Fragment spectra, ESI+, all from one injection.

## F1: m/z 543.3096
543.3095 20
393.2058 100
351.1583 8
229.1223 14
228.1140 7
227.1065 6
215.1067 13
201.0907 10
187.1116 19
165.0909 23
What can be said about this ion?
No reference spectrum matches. Tentative formulas, best first: C35H43O5+ (score 0.57, explains 100%). Assuming C35H43O5+: assigned ions: 393.2058 C25H29O4+, 351.1583 C22H23O4+, 229.1223 C15H17O2+, 227.1065 C15H15O2+, 215.1067 C14H15O2+, 201.0907 C13H13O2+, 187.1116 C13H15O+, 165.0909 C10H13O2+. tR 340 s.

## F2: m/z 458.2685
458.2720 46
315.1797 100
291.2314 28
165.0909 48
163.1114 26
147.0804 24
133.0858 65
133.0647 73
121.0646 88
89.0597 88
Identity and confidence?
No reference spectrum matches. Tentative formulas, best first: C22H40N3O5S+ (score 0.09, explains 93%). By mass alone: 89.0597 C4H9O2+. Possible markers: 89.0597 (polyethylene glycol unit). tR 342 s.

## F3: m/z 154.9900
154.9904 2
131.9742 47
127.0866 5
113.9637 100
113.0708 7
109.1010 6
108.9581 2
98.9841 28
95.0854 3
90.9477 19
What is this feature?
Likely inorganic or metal-containing ion. (p = 0.80). tR 342 s.

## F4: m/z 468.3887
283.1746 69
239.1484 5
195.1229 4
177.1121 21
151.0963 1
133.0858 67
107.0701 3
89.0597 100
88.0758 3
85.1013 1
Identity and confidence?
C24H54NO7+; most likely C24H50O7 as [M+NH4]+. No structure assigned. Class: Organooxygen compounds. (p = 0.84). tR 343 s.
Annotated peaks: 283.1746 C12H27O7+; 239.1484 C10H23O6+
Chance of each structure for C24H50O7 [M+NH4]+: Hexaethylene glycol monododecyl ether, CCCCCCCCCCCCOCCOCCOCCOCCOCCOCCO 38%; CCCCCCCCCCC(C)OCCOCCOCCOCCOCCOCCO (in silico) 5%; none of these 57%

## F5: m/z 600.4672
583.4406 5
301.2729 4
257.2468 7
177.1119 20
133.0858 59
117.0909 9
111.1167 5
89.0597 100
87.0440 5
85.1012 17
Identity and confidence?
Tentatively CCCCCCCCCCOCC(C)OCC(C)OCCOCCOCCOCCOCCOCCOCCO or a related isomer (C30H62O10, [M+NH4]+). Class: Organooxygen compounds. (p = 0.50). tR 345 s.
Annotated peaks: 583.4406 C30H63O10+ (loss of NH3); 257.2468 C16H33O2+; 177.1119 C8H17O4+; 133.0858 C6H13O3+; 117.0909 C6H13O2+; 111.1167 C8H15+; 89.0597 C4H9O2+; 87.0440 C4H7O2+; 85.1012 C6H13+
Chance of each structure for C30H62O10 [M+NH4]+: CCCCCCCCCCOCC(C)OCC(C)OCCOCCOCCOCCOCCOCCOCCO 50%; Polidocanol, CCCCCCCCCCCCOCCOCCOCCOCCOCCOCCOCCOCCOCCO 3%; none of these 47%

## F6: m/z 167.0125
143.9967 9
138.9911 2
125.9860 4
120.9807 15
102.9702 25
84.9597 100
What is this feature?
Likely inorganic or metal-containing ion. (p = 0.80). tR 346 s.

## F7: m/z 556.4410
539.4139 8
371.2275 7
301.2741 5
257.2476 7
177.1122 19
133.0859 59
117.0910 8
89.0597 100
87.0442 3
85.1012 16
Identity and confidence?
Tentatively Octaethylene glycol monododecyl ether, CCCCCCCCCCCCOCCOCCOCCOCCOCCOCCOCCOCCO or a related isomer (C28H58O9, [M+NH4]+). Class: Organooxygen compounds. (p = 0.58). tR 346 s.
Annotated peaks: 539.4139 C28H59O9+ (loss of NH3); 371.2275 C16H35O9+; 301.2741 C18H37O3+; 257.2476 C16H33O2+; 177.1122 C8H17O4+; 133.0859 C6H13O3+; 117.0910 C6H13O2+; 89.0597 C4H9O2+; 85.1012 C6H13+
Chance of each structure for C28H58O9 [M+NH4]+: Octaethylene glycol monododecyl ether, CCCCCCCCCCCCOCCOCCOCCOCCOCCOCCOCCOCCO 58%; none of these 42%

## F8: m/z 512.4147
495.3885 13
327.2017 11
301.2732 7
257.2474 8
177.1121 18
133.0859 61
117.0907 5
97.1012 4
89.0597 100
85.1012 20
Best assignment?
Likely Dodecylheptaglycol, CCCCCCCCCCCCOCCOCCOCCOCCOCCOCCOCCO or a close isomer (C26H54O8, [M+NH4]+). Class: Organooxygen compounds. (p = 0.70). tR 347 s.
Annotated peaks: 495.3885 C26H55O8+ (loss of NH3); 327.2017 C14H31O8+; 257.2474 C16H33O2+; 177.1121 C8H17O4+; 133.0859 C6H13O3+; 117.0907 C6H13O2+; 97.1012 C7H13+; 89.0597 C4H9O2+; 85.1012 C6H13+
Chance of each structure for C26H54O8 [M+NH4]+: Dodecylheptaglycol, CCCCCCCCCCCCOCCOCCOCCOCCOCCOCCOCCO 70%; none of these 30%

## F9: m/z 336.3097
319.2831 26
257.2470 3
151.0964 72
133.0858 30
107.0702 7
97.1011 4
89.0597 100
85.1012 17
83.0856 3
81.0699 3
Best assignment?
Likely Triethylene Glycol Monododecyl Ether, CCCCCCCCCCCCOCCOCCOCCO or a close isomer (C18H38O4, [M+NH4]+). (p = 0.72). tR 349 s.
Annotated peaks: 319.2831 C18H39O4+ (loss of NH3); 151.0964 C6H15O4+; 107.0702 C4H11O3+; 85.1012 C6H13+
Chance of each structure for C18H38O4 [M+NH4]+: Triethylene Glycol Monododecyl Ether, CCCCCCCCCCCCOCCOCCOCCO 72%; 2-[2-[2-(10-methylundecoxy)ethoxy]ethoxy]ethanol, CC(C)CCCCCCCCCOCCOCCOCCO 6%; 2-[2-[2-(3-methylundecoxy)ethoxy]ethoxy]ethanol, CCCCCCCCC(C)CCOCCOCCOCCO 5%; 2-[2-[2-(9-methylundecoxy)ethoxy]ethoxy]ethanol, CCC(C)CCCCCCCCOCCOCCOCCO 4%; 2-[2-[2-(5-methylundecoxy)ethoxy]ethoxy]ethanol, CCCCCCC(C)CCCCOCCOCCOCCO 3%; none of these 10%

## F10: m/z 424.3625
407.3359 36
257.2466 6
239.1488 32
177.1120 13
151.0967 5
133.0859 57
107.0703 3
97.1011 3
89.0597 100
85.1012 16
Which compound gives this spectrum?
Likely Laureth-5, CCCCCCCCCCCCOCCOCCOCCOCCOCCO or a close isomer (C22H46O6, [M+NH4]+). (p = 0.82). tR 350 s.
Annotated peaks: 407.3359 C22H47O6+ (loss of NH3); 239.1488 C10H23O6+; 151.0967 C6H15O4+; 85.1012 C6H13+
Chance of each structure for C22H46O6 [M+NH4]+: Laureth-5, CCCCCCCCCCCCOCCOCCOCCOCCOCCO 82%; none of these 18%

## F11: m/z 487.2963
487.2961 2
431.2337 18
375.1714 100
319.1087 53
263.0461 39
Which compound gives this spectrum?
Tentatively CC(C)(C)c1cc2c(c(C(C)(C)C)c1)OP(=O)(O)Oc1c(cc(C(C)(C)C)cc1C(C)(C)C)C2 (C29H43O4P, [M+H]+). Class: Organic phosphoric acids and derivatives. (p = 0.54). tR 352 s.
Annotated peaks: 487.2961 C29H44O4P+ (precursor); 431.2337 C25H36O4P+ (loss of C4H8); 375.1714 C21H28O4P+; 319.1087 C17H20O4P+; 263.0461 C13H12O4P+
Chance of each structure for C29H43O4P [M+H]+: CC(C)(C)c1cc2c(c(C(C)(C)C)c1)OP(=O)(O)Oc1c(cc(C(C)(C)C)cc1C(C)(C)C)C2 54%; CC(C)(C)c1ccc2c(C(C)(C)C)c1Cc1c(C(C)(C)C)ccc(c1C(C)(C)C)OP(=O)(O)O2 4%; COP1(=O)Oc2c(cc(C(C)(C)C)cc2C(C)(C)C)-c2cc(C(C)(C)C)cc(C(C)(C)C)c2O1 4%; CC(C)(C)c1cc2c(c(C(C)(C)C)c1)Cc1c(cc(C(C)(C)C)cc1C(C)(C)C)OP(=O)(O)O2 4%; none of these 34%

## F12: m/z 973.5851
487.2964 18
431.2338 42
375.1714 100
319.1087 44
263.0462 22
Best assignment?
Best ion formula, uncertain: C58H87O8P2+. (p = 0.83). tR 352 s.
Annotated peaks: 375.1714 C21H28O4P+; 319.1087 C17H20O4P+; 263.0462 C13H12O4P+
Chance of each structure for C29H43O4P [2M+H]+: CC(C)(C)c1cc2c(c(C(C)(C)C)c1)OP(=O)(O)Oc1c(cc(C(C)(C)C)cc1C(C)(C)C)C2 30%; none of these 70%

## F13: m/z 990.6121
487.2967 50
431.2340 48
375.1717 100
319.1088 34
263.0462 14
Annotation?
Best ion formula, uncertain: C58H90NO8P2+. This ion alone may not settle the call. (p = 0.72). tR 353 s.
Annotated peaks: 375.1717 C21H28O4P+; 319.1088 C17H20O4P+; 263.0462 C13H12O4P+

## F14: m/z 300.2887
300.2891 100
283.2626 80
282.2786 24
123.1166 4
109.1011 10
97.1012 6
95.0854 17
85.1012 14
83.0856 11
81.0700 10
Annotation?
Likely Palmitoylethanolamide, CCCCCCCCCCCCCCCC(=O)NCCO or a close isomer (C18H37NO2, [M+H]+). Class: Organonitrogen compounds. (p = 0.76). tR 354 s.
Annotated peaks: 300.2891 C18H38NO2+ (precursor); 283.2626 C18H35O2+ (loss of NH3); 282.2786 C18H36NO+ (loss of H2O); 123.1166 C9H15+; 109.1011 C8H13+; 97.1012 C7H13+; 95.0854 C7H11+; 85.1012 C6H13+; 83.0856 C6H11+; 81.0700 C6H9+
Chance of each structure for C18H37NO2 [M+H]+: Palmitoylethanolamide, CCCCCCCCCCCCCCCC(=O)NCCO 76%; 2-aminoethyl hexadecanoate, CCCCCCCCCCCCCCCC(=O)OCCN 4%; none of these 20%

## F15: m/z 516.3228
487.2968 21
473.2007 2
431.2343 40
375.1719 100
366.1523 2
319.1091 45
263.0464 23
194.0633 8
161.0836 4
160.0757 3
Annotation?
Best ion formula, uncertain: C32H42N3O3+. A better scan would help confirm this. (p = 0.68). tR 358 s.
Annotated peaks: 487.2968 C31H39N2O3+ (loss of CH3N); 431.2343 C27H31N2O3+ (loss of C5H11N); 375.1719 C23H23N2O3+; 319.1091 C19H15N2O3+

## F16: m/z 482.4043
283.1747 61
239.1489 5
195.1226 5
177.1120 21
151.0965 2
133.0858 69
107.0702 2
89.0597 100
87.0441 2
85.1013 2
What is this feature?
C25H56NO7+; most likely C25H52O7 as [M+NH4]+. No structure assigned. Class: Organooxygen compounds. (p = 0.89). tR 361 s.
Annotated peaks: 283.1747 C12H27O7+; 239.1489 C10H23O6+; 195.1226 C8H19O5+
Chance of each structure for C25H52O7 [M+NH4]+: CCCCCCCCCCCCCOCCOCCOCCOCCOCCOCCO 27%; CCCCCCCCCCCC(C)OCCOCCOCCOCCOCCOCCO (in silico) 8%; none of these 65%

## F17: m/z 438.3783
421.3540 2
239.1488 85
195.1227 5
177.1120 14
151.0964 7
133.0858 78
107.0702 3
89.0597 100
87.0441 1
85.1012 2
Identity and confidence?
C23H52NO6+; most likely C23H48O6 as [M+NH4]+. No structure assigned. Class: Organooxygen compounds. (p = 0.89). tR 362 s.
Annotated peaks: 239.1488 C10H23O6+; 195.1227 C8H19O5+; 151.0964 C6H15O4+
Chance of each structure for C23H48O6 [M+NH4]+: 2-[2-[2-[2-(2-tridecoxyethoxy)ethoxy]ethoxy]ethoxy]ethanol, CCCCCCCCCCCCCOCCOCCOCCOCCOCCO 20%; CCCCCCCCCCCC(C)OCCOCCOCCOCCOCCO (in silico) 11%; none of these 69%

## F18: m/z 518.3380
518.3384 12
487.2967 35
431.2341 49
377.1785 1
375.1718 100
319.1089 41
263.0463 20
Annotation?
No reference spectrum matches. Tentative formulas, best first: C30H49NO4P+ (score 0.37, explains 97%). Losses from the precursor: CH5N to 487.2967. tR 363 s.

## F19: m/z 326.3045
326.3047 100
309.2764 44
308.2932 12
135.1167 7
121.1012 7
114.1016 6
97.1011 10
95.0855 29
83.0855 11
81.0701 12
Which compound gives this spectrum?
Composition C20H40NO2+; not identified further. Class: Organonitrogen compounds. (p = 1.00). tR 365 s.
Annotated peaks: 326.3047 C20H40NO2+ (precursor); 308.2932 C20H38NO+ (loss of H2O); 135.1167 C10H15+; 121.1012 C9H13+; 97.1011 C7H13+; 95.0855 C7H11+; 83.0855 C6H11+; 81.0701 C6H9+

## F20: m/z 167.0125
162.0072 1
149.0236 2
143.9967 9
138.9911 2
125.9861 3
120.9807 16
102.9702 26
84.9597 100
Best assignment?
Likely inorganic or metal-containing ion. (p = 0.80). tR 367 s.

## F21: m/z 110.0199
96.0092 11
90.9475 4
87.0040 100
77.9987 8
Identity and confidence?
Probably not a sample metabolite as such: magnesium adduct ion, MgC2H4N3O+. (p = 0.92). tR 369 s.

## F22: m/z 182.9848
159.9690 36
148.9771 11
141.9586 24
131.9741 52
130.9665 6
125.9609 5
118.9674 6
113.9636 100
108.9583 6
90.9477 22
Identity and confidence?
Likely inorganic or metal-containing ion. (p = 0.80). tR 371 s.

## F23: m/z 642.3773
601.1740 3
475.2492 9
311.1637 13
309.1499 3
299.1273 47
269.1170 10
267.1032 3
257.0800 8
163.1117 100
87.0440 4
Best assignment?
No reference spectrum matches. Tentative formulas, best first: C40H52NO6+ (score 0.33, explains 87%). By mass alone: 163.1117 C11H15O+. tR 373 s.

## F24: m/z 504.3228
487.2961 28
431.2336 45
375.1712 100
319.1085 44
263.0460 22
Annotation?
Tentatively CC(C)(C)c1cc2c(c(C(C)(C)C)c1)OP(=O)(O)Oc1c(cc(C(C)(C)C)cc1C(C)(C)C)C2 (C29H43O4P, [M+NH4]+). (p = 0.63). tR 376 s.
Annotated peaks: 487.2961 C29H44O4P+ (loss of NH3); 431.2336 C25H36O4P+ (loss of C4H11N); 375.1712 C21H28O4P+; 319.1085 C17H20O4P+; 263.0460 C13H12O4P+
Chance of each structure for C29H43O4P [M+NH4]+: CC(C)(C)c1cc2c(c(C(C)(C)C)c1)OP(=O)(O)Oc1c(cc(C(C)(C)C)cc1C(C)(C)C)C2 63%; none of these 37%

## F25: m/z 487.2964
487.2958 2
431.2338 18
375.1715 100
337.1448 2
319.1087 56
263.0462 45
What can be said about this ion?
Tentatively CC(C)(C)c1cc2c(c(C(C)(C)C)c1)OP(=O)(O)Oc1c(cc(C(C)(C)C)cc1C(C)(C)C)C2 (C29H43O4P, [M+H]+). Class: Organic phosphoric acids and derivatives. (p = 0.54). tR 376 s.
Annotated peaks: 487.2958 C29H44O4P+ (precursor); 431.2338 C25H36O4P+ (loss of C4H8); 375.1715 C21H28O4P+; 319.1087 C17H20O4P+; 263.0462 C13H12O4P+
Chance of each structure for C29H43O4P [M+H]+: CC(C)(C)c1cc2c(c(C(C)(C)C)c1)OP(=O)(O)Oc1c(cc(C(C)(C)C)cc1C(C)(C)C)C2 54%; CC(C)(C)c1ccc2c(C(C)(C)C)c1Cc1c(C(C)(C)C)ccc(c1C(C)(C)C)OP(=O)(O)O2 4%; COP1(=O)Oc2c(cc(C(C)(C)C)cc2C(C)(C)C)-c2cc(C(C)(C)C)cc(C(C)(C)C)c2O1 4%; CC(C)(C)c1cc2c(c(C(C)(C)C)c1)Cc1c(cc(C(C)(C)C)cc1C(C)(C)C)OP(=O)(O)O2 4%; none of these 34%

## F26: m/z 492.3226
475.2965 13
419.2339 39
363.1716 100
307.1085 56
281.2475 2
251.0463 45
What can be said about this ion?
Tentatively bis(2,4-ditert-butylphenyl) hydrogen phosphate, CC(C)(C)c1ccc(OP(=O)(O)Oc2ccc(C(C)(C)C)cc2C(C)(C)C)c(C(C)(C)C)c1 (C28H43O4P, [M+NH4]+). (p = 0.64). tR 378 s.
Annotated peaks: 475.2965 C28H44O4P+ (loss of NH3); 419.2339 C24H36O4P+ (loss of C4H11N); 363.1716 C20H28O4P+; 307.1085 C16H20O4P+; 251.0463 C12H12O4P+
Chance of each structure for C28H43O4P [M+NH4]+: bis(2,4-ditert-butylphenyl) hydrogen phosphate, CC(C)(C)c1ccc(OP(=O)(O)Oc2ccc(C(C)(C)C)cc2C(C)(C)C)c(C(C)(C)C)c1 64%; bis(2,6-ditert-butylphenyl) hydrogen phosphate, CC(C)(C)c1cccc(C(C)(C)C)c1OP(=O)(O)Oc1c(C(C)(C)C)cccc1C(C)(C)C 4%; bis(3,5-ditert-butylphenyl) hydrogen phosphate, CC(C)(C)c1cc(OP(=O)(O)Oc2cc(C(C)(C)C)cc(C(C)(C)C)c2)cc(C(C)(C)C)c1 3%; none of these 29%

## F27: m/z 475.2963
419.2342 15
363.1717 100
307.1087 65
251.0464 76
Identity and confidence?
Tentatively bis(2,4-ditert-butylphenyl) hydrogen phosphate, CC(C)(C)c1ccc(OP(=O)(O)Oc2ccc(C(C)(C)C)cc2C(C)(C)C)c(C(C)(C)C)c1 (C28H43O4P, [M+H]+). (p = 0.51). tR 379 s.
Annotated peaks: 419.2342 C24H36O4P+ (loss of C4H8); 363.1717 C20H28O4P+; 307.1087 C16H20O4P+; 251.0464 C12H12O4P+
Chance of each structure for C28H43O4P [M+H]+: bis(2,4-ditert-butylphenyl) hydrogen phosphate, CC(C)(C)c1ccc(OP(=O)(O)Oc2ccc(C(C)(C)C)cc2C(C)(C)C)c(C(C)(C)C)c1 51%; none of these 49%

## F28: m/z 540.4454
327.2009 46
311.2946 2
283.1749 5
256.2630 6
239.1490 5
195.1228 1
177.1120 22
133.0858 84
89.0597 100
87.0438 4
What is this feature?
Tentatively CCCCCCCCCCCCCCOCCOCCOCCOCCOCCOCCOCCO or a related isomer (C28H58O8, [M+NH4]+). Class: Organooxygen compounds. (p = 0.60). tR 380 s.
Annotated peaks: 327.2009 C14H31O8+; 283.1749 C12H27O7+; 256.2630 C16H34NO+; 239.1490 C10H23O6+; 87.0438 C4H7O2+
Chance of each structure for C28H58O8 [M+NH4]+: CCCCCCCCCCCCCCOCCOCCOCCOCCOCCOCCOCCO 60%; none of these 40%

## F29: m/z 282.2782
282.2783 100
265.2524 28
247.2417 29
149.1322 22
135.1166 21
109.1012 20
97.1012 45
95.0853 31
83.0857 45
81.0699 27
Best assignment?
Tentatively the lipid FA 18:1 amide (C18H35NO, [M+H]+). (p = 0.52). tR 381 s.
Annotated peaks: 282.2783 C18H36NO+ (precursor); 265.2524 C18H33O+ (loss of NH3); 247.2417 C18H31+ (loss of H2O + NH3); 149.1322 C11H17+; 135.1166 C10H15+; 109.1012 C8H13+; 97.1012 C7H13+; 95.0853 C7H11+; 83.0857 C6H11+; 81.0699 C6H9+

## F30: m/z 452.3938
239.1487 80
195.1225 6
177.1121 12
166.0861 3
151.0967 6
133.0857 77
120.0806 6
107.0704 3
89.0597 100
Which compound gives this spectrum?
Likely CCCCCCCCCCCCCCOCCOCCOCCOCCOCCO or a close isomer (C24H50O6, [M+NH4]+). Class: Organooxygen compounds. (p = 0.75). tR 382 s.
Annotated peaks: 239.1487 C10H23O6+; 195.1225 C8H19O5+; 151.0967 C6H15O4+
Chance of each structure for C24H50O6 [M+NH4]+: CCCCCCCCCCCCCCOCCOCCOCCOCCOCCO 75%; none of these 25%

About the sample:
Organism or sample type: Homo sapiens
Instrument: Q Exactive
Preparation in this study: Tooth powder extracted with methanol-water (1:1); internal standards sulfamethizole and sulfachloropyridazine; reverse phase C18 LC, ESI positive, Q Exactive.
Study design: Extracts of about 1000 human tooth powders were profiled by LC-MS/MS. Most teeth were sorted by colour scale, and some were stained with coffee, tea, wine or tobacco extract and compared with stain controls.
Extract: methanol-water (1:1)
Material: tooth powder
Clinical group: no disease reported
Method: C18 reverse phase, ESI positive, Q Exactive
Project: phase2 1000 teeth
